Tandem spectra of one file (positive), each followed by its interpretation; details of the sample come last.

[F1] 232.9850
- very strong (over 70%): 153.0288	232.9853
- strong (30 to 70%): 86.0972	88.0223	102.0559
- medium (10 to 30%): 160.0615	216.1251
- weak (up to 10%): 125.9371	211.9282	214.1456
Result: Neutral losses: SO3 to 153.0288. RT = 1.9 min

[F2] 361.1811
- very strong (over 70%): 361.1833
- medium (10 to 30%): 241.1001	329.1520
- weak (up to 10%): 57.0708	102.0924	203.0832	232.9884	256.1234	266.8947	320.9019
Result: Small ions: 102.0924 C5H12NO+, 57.0708 C4H9+. RT = 2.0 min

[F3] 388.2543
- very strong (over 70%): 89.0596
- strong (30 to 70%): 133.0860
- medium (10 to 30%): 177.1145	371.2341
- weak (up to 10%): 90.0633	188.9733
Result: [M+NH4]+ of C16H34O9, probably Octaethylene glycol, OCCOCCOCCOCCOCCOCCOCCOCCO. (p = 0.90). RT = 2.0 min.
Structure candidates for C16H34O9 [M+NH4]+, most likely first: Octaethylene glycol, OCCOCCOCCOCCOCCOCCOCCOCCO (0.90); other (0.10)
Peak formulas, by exact mass: m/z 89.0596 C4H9O2+ (piece *CCOCCO); m/z 133.0860 C6H13O3+ (piece *CCOCCOCCO); m/z 177.1145 C11H15NO+•

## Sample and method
Species: Homo sapiens
Acquired on: Q Exactive
Preparation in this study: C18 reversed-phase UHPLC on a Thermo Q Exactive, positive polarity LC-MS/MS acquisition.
Method: C18 RP-UHPLC, positive mode, Q Exactive
Material: blood plasma
Project: ONR HumanStudy
Tags: Sleep
Accession: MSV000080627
